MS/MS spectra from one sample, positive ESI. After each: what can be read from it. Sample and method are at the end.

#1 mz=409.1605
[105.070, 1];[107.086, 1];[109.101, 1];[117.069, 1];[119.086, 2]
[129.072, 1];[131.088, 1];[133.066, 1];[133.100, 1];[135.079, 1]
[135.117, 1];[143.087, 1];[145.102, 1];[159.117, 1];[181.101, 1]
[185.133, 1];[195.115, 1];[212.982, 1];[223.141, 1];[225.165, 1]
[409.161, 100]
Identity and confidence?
Ion formula probably C22H26NaO6+. A better scan would help confirm this. Estimated probability 0.79. RT 701 s. Collision energy 15.
Peak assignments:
409.161 C22H26NaO6+ precursor
225.165 C17H21+ (C5H5NaO6 lost)
185.133 C14H17+
181.101 C14H13+
159.117 C12H15+
145.102 C11H13+
135.117 C10H15+
133.066 C9H9O+
119.086 C9H11+
117.069 C9H9+
109.101 C8H13+
107.086 C8H11+
105.070 C8H9+

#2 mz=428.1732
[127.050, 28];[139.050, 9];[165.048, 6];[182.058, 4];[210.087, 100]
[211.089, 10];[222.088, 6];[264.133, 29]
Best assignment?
Fragments with one fitting formula: 139.050 C6H7N2O2+, 127.050 C5H7N2O2+. RT 702 s. Collision energy 15.

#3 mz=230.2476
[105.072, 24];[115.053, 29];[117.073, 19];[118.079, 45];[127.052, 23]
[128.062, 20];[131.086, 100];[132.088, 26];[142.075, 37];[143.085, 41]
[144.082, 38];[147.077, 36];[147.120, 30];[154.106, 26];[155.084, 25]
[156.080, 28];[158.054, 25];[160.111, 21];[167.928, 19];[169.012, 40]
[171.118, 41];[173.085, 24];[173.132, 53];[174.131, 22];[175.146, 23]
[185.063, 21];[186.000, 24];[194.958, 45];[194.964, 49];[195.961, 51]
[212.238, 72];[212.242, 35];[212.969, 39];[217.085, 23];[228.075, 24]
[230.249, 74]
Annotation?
Ion formula probably C14H32NO+. A better scan would help confirm this. Much of the strong signal is not assigned to this ion. RT 703 s. Collision energy 15.

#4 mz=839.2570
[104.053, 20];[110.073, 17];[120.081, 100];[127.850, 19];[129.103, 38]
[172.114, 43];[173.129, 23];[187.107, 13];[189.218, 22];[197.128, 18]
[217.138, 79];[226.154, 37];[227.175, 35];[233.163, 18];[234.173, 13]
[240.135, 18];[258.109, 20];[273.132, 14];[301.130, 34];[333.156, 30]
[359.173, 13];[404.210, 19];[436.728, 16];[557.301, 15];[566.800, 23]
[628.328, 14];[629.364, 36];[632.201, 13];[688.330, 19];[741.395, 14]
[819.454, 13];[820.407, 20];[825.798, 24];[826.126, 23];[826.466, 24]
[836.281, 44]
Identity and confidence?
Fragments with one fitting formula: 129.103 C6H13N2O+, 120.081 C8H10N+. The spectrum may be mixed. RT 708 s. Collision energy 15.

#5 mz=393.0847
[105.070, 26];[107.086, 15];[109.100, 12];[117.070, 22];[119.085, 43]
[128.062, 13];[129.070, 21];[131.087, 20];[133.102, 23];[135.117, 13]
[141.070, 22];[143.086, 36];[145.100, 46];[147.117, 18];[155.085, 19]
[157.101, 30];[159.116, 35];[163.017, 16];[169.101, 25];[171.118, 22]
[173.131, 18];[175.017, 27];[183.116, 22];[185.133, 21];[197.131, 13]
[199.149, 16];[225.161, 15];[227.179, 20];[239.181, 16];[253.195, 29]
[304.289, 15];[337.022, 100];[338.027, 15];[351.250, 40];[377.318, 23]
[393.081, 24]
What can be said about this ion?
Fragments with one fitting formula: 171.118 C13H15+, 169.101 C13H13+, 157.101 C12H13+, 155.085 C12H11+, 147.117 C11H15+, 145.100 C11H13+, 143.086 C11H11+, 141.070 C11H9+, 135.117 C10H15+, 133.102 C10H13+, 131.087 C10H11+, 129.070 C10H9+, 119.085 C9H11+, 117.070 C9H9+, 107.086 C8H11+, 105.070 C8H9+. RT 708 s. Collision energy 15.

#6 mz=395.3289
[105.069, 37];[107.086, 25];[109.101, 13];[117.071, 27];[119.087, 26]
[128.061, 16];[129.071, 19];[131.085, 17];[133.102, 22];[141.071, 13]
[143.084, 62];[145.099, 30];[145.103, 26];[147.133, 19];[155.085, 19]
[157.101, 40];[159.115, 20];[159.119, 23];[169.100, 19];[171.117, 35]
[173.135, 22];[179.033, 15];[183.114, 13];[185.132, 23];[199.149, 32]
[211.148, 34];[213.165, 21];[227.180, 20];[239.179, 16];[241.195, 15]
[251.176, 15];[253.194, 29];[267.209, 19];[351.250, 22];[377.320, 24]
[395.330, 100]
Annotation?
The ion is C28H43O+. Class: Steroids and steroid derivatives. A better scan would help confirm this. Estimated probability 0.98. RT 709 s. Collision energy 15.
Peak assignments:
395.330 C28H43O+ precursor
377.320 C28H41+ (H2O lost)
253.194 C19H25+ (C9H18O lost)
241.195 C18H25+ (C10H18O lost)
239.179 C18H23+ (C10H20O lost)
227.180 C17H23+ (C11H20O lost)
213.165 C16H21+ (C12H22O lost)
211.148 C16H19+ (C12H24O lost)
199.149 C15H19+ (C13H24O lost)
185.132 C14H17+
171.117 C13H15+
157.101 C12H13+
155.085 C12H11+
141.071 C11H9+
133.102 C10H13+
129.071 C10H9+
119.087 C9H11+
109.101 C8H13+
107.086 C8H11+
105.069 C8H9+

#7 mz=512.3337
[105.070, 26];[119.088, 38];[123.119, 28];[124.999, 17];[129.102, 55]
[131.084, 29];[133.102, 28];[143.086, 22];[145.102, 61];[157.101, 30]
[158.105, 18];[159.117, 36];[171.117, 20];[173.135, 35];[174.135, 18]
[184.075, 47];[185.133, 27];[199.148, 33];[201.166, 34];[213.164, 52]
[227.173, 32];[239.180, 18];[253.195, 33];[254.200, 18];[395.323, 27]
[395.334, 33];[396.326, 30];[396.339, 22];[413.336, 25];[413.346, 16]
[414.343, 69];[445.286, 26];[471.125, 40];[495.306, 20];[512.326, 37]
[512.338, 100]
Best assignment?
Fragments with one fitting formula: 171.117 C13H15+, 159.117 C12H15+, 157.101 C12H13+, 145.102 C11H13+, 143.086 C11H11+, 133.102 C10H13+, 105.070 C8H9+. RT 709 s. Collision energy 15.

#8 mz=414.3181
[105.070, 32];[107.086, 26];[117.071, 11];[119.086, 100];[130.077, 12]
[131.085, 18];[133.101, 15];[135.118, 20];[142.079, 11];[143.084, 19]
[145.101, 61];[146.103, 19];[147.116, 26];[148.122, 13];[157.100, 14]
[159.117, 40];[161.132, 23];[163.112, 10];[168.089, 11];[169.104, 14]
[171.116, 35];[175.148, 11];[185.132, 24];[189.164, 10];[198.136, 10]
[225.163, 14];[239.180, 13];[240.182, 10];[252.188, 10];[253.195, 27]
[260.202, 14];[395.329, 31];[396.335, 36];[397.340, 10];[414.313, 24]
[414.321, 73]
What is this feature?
Fragments with one fitting formula: 171.116 C13H15+, 161.132 C12H17+, 159.117 C12H15+, 147.116 C11H15+, 145.101 C11H13+, 135.118 C10H15+, 133.101 C10H13+, 131.085 C10H11+, 119.086 C9H11+, 117.071 C9H9+, 107.086 C8H11+, 105.070 C8H9+. RT 710 s. Collision energy 15.

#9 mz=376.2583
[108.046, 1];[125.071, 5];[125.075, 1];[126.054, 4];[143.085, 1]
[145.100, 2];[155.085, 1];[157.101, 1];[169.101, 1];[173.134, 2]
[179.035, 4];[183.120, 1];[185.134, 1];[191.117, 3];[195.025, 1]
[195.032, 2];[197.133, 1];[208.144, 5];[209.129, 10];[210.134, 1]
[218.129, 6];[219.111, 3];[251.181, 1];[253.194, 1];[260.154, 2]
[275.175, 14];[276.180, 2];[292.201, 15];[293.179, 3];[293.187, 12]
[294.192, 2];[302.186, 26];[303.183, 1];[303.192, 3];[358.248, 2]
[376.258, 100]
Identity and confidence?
[M+H]+ of C21H33N3O3; a weak lead is CC(C)(C)C(=O)Nc1cc(NC(=O)C(C)(C)C)cc(NC(=O)C(C)(C)C)c1 or something close to it. Class: Benzene and substituted derivatives. Estimated probability 0.52. RT 711 s. Collision energy 15.
Peak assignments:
376.258 C21H34N3O3+ precursor
358.248 C21H32N3O2+ (H2O lost)
302.186 C17H24N3O2+ (C4H10O lost)
293.187 C16H25N2O3+ (C5H9N lost)
292.201 C16H26N3O2+ (C5H8O lost)
275.175 C16H23N2O2+ (C5H11NO lost)
253.194 C19H25+ (C2H9N3O3 lost)
251.181 C19H23+ (C2H11N3O3 lost)
218.129 C12H16N3O+ (C9H18O2 lost)
209.129 C11H17N2O2+ (C10H17NO lost)
208.144 C11H18N3O+ (C10H16O2 lost)
197.133 C15H17+ (C6H17N3O3 lost)
173.134 C13H17+
169.101 C13H13+
157.101 C12H13+
155.085 C12H11+
143.085 C11H11+
126.054 C6H8NO2+
125.071 C6H9N2O+
Chance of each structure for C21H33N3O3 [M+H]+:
CC(C)(C)C(=O)Nc1cc(NC(=O)C(C)(C)C)cc(NC(=O)C(C)(C)C)c1, p=0.40
something else, p=0.60

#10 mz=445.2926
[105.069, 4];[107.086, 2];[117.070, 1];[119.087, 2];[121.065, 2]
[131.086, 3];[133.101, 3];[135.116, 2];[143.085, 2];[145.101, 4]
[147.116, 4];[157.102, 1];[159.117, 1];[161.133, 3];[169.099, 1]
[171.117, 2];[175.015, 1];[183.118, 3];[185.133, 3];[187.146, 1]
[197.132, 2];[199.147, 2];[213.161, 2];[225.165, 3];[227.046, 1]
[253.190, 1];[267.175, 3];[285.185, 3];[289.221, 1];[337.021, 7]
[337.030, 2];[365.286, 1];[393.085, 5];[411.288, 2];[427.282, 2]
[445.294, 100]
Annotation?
Ion formula probably C27H41O5+. Estimated probability 0.54. RT 712 s. Collision energy 15.
Peak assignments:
445.294 C27H41O5+ precursor
427.282 C27H39O4+ (H2O lost)
365.286 C26H37O+ (CH4O4 lost)
285.185 C19H25O2+ (C8H16O3 lost)
267.175 C19H23O+ (C8H18O4 lost)
225.165 C17H21+
199.147 C15H19+
197.132 C15H17+
185.133 C14H17+
183.118 C14H15+
171.117 C13H15+
161.133 C12H17+
159.117 C12H15+
157.102 C12H13+
145.101 C11H13+
143.085 C11H11+
135.116 C10H15+
133.101 C10H13+
131.086 C10H11+
121.065 C8H9O+
119.087 C9H11+
117.070 C9H9+
107.086 C8H11+
105.069 C8H9+

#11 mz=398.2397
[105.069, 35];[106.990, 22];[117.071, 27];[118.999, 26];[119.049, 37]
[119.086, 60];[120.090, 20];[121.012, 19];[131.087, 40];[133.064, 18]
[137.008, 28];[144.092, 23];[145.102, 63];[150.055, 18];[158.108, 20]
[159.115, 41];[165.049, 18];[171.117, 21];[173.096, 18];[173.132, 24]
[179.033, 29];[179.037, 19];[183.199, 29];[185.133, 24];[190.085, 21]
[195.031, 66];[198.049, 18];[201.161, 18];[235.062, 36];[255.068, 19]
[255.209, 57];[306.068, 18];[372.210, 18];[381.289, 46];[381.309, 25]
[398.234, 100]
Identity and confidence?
The ion is C21H33N3NaO3+. Class: Benzene and substituted derivatives. Another ion of the same compound would help confirm this. Estimated probability 0.92. RT 712 s. Collision energy 15.
Peak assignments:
190.085 C9H13NNaO2+
185.133 C14H17+
179.033 C7H5N3O3+•
173.132 C13H17+
173.096 C12H13O+
171.117 C13H15+
158.108 C12H14+•
150.055 C8H8NO2+
133.064 C9H9O+
131.087 C10H11+
119.086 C9H11+
119.049 C8H7O+
117.071 C9H9+
105.069 C8H9+

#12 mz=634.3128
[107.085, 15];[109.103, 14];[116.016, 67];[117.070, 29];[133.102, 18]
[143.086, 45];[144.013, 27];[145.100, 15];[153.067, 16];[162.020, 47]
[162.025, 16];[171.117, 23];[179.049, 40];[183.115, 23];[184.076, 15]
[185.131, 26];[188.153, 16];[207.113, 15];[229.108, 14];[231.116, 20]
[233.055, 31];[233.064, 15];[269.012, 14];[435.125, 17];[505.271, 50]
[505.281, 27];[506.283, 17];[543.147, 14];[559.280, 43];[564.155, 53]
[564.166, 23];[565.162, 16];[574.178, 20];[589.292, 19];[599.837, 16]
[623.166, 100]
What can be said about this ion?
Fragments with one fitting formula: 171.117 C13H15+, 143.086 C11H11+, 133.102 C10H13+, 117.070 C9H9+, 107.085 C8H11+. RT 713 s. Collision energy 15.

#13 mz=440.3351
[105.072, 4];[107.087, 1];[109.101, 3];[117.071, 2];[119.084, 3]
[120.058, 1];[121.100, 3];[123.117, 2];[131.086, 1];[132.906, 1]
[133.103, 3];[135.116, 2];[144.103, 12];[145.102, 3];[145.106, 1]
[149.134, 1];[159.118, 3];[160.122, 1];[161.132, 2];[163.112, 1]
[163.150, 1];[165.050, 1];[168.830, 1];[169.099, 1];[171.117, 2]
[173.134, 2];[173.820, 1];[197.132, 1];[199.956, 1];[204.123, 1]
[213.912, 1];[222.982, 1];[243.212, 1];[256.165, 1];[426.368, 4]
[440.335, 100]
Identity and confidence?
Ion C25H46NO5+, likely [M+H]+ of C25H45NO5; structure open. Estimated probability 0.79. RT 716 s. Collision energy 15.
Peak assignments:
440.335 C25H46NO5+ precursor
204.123 C9H18NO4+
197.132 C15H17+
171.117 C13H15+
163.112 C11H15O+
161.132 C12H17+
159.118 C12H15+
145.102 C11H13+
144.103 C7H14NO2+
135.116 C10H15+
131.086 C10H11+
123.117 C9H15+
121.100 C9H13+
109.101 C8H13+
Chance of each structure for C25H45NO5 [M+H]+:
CCCCCC=CCC=CCCCCCC(O)CC(=O)OC(CCC(=O)[O-])[N+](C)(C)C (in silico), p=0.15
something else, p=0.85

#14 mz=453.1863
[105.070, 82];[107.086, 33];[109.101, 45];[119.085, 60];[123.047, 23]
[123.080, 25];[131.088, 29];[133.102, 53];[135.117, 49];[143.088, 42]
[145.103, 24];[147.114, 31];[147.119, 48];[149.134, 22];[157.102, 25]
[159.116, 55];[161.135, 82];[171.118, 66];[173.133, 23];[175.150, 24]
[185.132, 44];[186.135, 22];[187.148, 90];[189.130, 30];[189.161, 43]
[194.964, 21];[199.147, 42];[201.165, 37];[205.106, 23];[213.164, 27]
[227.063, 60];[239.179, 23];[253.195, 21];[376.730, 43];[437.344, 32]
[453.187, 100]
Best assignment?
Ion formula probably C24H30NaO7+. This spectrum alone may not be enough to confirm it. Estimated probability 0.54. RT 717 s. Collision energy 15.
Peak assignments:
453.187 C24H30NaO7+ precursor
253.195 C19H25+ (C5H5NaO7 lost)
213.164 C16H21+
205.106 C9H17O5+
201.165 C15H21+
187.148 C14H19+
185.132 C14H17+
173.133 C13H17+
159.116 C12H15+
157.102 C12H13+
135.117 C10H15+
123.080 C8H11O+
119.085 C9H11+
109.101 C8H13+
107.086 C8H11+
105.070 C8H9+

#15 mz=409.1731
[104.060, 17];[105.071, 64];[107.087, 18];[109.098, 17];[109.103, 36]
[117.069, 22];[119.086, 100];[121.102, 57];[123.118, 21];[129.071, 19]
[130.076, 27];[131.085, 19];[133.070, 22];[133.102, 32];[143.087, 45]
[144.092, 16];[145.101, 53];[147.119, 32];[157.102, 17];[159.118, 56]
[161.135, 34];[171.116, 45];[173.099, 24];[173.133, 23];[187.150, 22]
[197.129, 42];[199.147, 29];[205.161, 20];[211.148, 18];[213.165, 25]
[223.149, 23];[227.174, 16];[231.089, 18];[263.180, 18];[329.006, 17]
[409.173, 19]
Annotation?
Fragments with one fitting formula: 173.133 C13H17+, 157.102 C12H13+, 145.101 C11H13+, 133.102 C10H13+, 123.118 C9H15+, 121.102 C9H13+, 119.086 C9H11+, 107.087 C8H11+, 105.071 C8H9+. RT 721 s. Collision energy 15.

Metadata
Instrument: Waters SYNAPT G2-S
